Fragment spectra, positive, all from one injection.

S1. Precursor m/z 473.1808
81.0699=102 C6H9+
93.0698=126 C7H9+
95.0854=112 C7H11+
105.0699=96 C8H9+
107.0856=132 C8H11+
109.1009=138 C8H13+
119.0855=126 C9H11+
121.1011=92
123.0803=89
123.1174=71 C9H15+
125.0960=125
131.0856=66 C10H11+
133.1013=77
135.1163=82 C10H15+
137.0960=66 C9H13O+
145.1009=78 C11H13+
147.1168=80 C11H15+
149.0234=1000 C8H5O3+
149.0959=68 C10H13O+
159.1165=65 C12H15+
163.1117=76 C11H15O+
185.0596=123 C12H9O2+
203.0704=284 C12H11O3+
217.0866=85 C13H13O3+
235.0966=157 C13H15O4+
289.1431=79 C17H21O4+ (C8H8O5 lost)
383.1128=117 C21H19O7+ (C4H10O2 lost)
401.1228=82 C21H21O8+ (C4H8O lost)
Annotation: Best ion formula, uncertain: C25H29O9+. This ion alone may not settle the call. Observed at 308 s.

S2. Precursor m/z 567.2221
79.0544=81 C6H7+
81.0701=56 C6H9+
83.0857=72 C6H11+
93.0699=50 C7H9+
95.0855=28
97.1012=284 C7H13+
107.0856=141 C8H11+
109.1010=36
117.0700=25
125.0961=330
135.0805=81
149.0234=108 C8H5O3+
153.0910=1000 C9H13O2+
163.0753=81 C10H11O2+
171.1018=58 C9H15O3+
189.1121=252 C9H17O4+
227.1277=242 C12H19O4+
235.0964=28
245.1378=35
277.1801=28
287.1646=25
305.1751=102 C18H25O4+
323.1850=35
347.1474=92
379.2111=227 C21H31O6+ (C8H5NaO4 lost)
397.2214=68 C21H33O7+ (C8H3NaO3 lost)
549.3071=94
567.2194=574 C29H36NaO10+ (precursor)
Annotation: Likely formula C29H36O10 ([M+Na]+, ion C29H36NaO10+). This ion alone may not settle the call. Observed at 312 s.

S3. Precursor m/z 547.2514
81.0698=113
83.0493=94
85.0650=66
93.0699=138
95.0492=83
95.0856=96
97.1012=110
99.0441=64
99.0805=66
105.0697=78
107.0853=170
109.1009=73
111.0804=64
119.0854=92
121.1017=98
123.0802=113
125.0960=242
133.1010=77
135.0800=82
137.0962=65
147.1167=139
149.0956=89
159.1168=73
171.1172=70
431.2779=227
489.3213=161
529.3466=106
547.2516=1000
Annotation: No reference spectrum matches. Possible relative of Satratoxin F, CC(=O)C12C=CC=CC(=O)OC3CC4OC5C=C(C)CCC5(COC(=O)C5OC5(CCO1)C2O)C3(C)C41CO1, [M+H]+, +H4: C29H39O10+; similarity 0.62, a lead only. Candidate ion formulas, none certain: C22H44O13P+ 0.17. Low-mass fragments fit 171.1172 C13H15+, 159.1168 C12H15+, 147.1167 C11H15+, 137.0962 C9H13O+, 119.0854 C9H11+, 111.0804 C7H11O+, 109.1009 C8H13+, 107.0853 C8H11+, 105.0697 C8H9+, 99.0805 C6H11O+, 99.0441 C5H7O2+, 97.1012 C7H13+, 95.0856 C7H11+, 95.0492 C6H7O+, 93.0699 C7H9+, 85.0650 C5H9O+, 83.0493 C5H7O+, 81.0698 C6H9+. Observed at 314 s.

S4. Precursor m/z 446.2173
81.0701=94 C6H9+
83.0860=75 C6H11+
85.0648=70 C5H9O+
93.0700=151 C7H9+
95.0855=211 C7H11+
99.0441=89 C5H7O2+
105.0335=371 C7H5O+
105.0699=125 C8H9+
107.0854=151 C8H11+
109.0650=117 C7H9O+
109.1013=188 C8H13+
111.0807=67 C7H11O+
121.1010=120
125.0961=137
127.1122=80 C8H15O+
134.1050=63
135.1161=81 C10H15+
146.1040=60
147.1168=88 C11H15+
148.1203=79
149.0235=768 C8H5O3+
149.1331=89 C11H17+
151.1120=84 C10H15O+
175.0748=126 C11H11O2+
191.1067=1000 C12H15O2+
203.0699=116 C12H11O3+
277.2160=78 C18H29O2+ (C6H3NO5 lost)
Annotation: Best ion formula, uncertain: C24H32NO7+. Observed at 341 s.

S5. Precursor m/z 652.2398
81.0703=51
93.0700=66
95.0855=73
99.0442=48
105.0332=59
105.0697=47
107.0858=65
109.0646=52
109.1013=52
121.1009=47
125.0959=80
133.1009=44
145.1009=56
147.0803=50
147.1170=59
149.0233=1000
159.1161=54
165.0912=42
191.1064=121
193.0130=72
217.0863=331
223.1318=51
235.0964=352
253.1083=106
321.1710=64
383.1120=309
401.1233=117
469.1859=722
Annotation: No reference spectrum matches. Candidate ion formulas, none certain: C34H38NO12+ 0.41. Low-mass fragments fit 147.1170 C11H15+, 145.1009 C11H13+, 109.1013 C8H13+, 109.0646 C7H9O+, 107.0858 C8H11+, 95.0855 C7H11+, 93.0700 C7H9+, 81.0703 C6H9+. Observed at 348 s.

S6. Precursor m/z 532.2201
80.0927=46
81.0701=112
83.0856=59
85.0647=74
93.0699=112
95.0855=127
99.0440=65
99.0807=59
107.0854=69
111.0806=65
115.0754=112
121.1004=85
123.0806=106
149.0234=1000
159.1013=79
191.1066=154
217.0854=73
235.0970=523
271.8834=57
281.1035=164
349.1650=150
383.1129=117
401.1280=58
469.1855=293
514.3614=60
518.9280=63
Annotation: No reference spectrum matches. Formula: undetermined. Low-mass fragments fit 115.0754 C6H11O2+, 111.0806 C7H11O+, 107.0854 C8H11+, 99.0807 C6H11O+, 99.0440 C5H7O2+, 95.0855 C7H11+, 93.0699 C7H9+, 85.0647 C5H9O+, 83.0856 C6H11+, 81.0701 C6H9+. Observed at 354 s.

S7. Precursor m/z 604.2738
79.0544=71 C6H7+
81.0700=130 C6H9+
83.0857=110 C6H11+
95.0855=92 C7H11+
97.1012=183 C7H13+
107.0855=152 C8H11+
109.1009=114 C8H13+
111.0801=81 C7H11O+
115.0752=185 C6H11O2+
125.0961=331
126.0994=69
149.0234=1000 C8H5O3+
171.1017=61 C9H15O3+
175.0753=60 C11H11O2+
189.1120=150 C9H17O4+
217.0856=222 C13H13O3+
227.1276=340 C12H19O4+
235.0961=146 C13H15O4+
245.1394=59 C12H21O5+
249.0754=139 C13H13O5+
253.1069=102 C13H17O5+
321.1691=156 C18H25O5+
335.1492=242 C18H23O6+
349.1639=107 C19H25O6+
383.1098=266
401.1235=137 C21H21O8+
569.2396=246 C31H37O10+ (H2O + NH3 lost)
569.3211=74
Annotation: Likely formula C31H38O11 ([M+NH4]+, ion C31H42NO11+). Observed at 355 s.

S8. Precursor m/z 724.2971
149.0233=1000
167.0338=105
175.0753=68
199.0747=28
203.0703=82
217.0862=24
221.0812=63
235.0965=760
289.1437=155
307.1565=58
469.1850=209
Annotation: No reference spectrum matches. Candidate ion formulas, none certain: C38H46NO13+ 0.48. Observed at 356 s.

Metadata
Organism listed for the study: Homo sapiens
Acquired on: Q Exactive
Preparation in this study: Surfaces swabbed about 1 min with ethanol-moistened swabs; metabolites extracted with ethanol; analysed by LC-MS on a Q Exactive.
Extract: ethanol
Setting: house
Material: surface swab
Dataset: Homechem LCMS data
Accession: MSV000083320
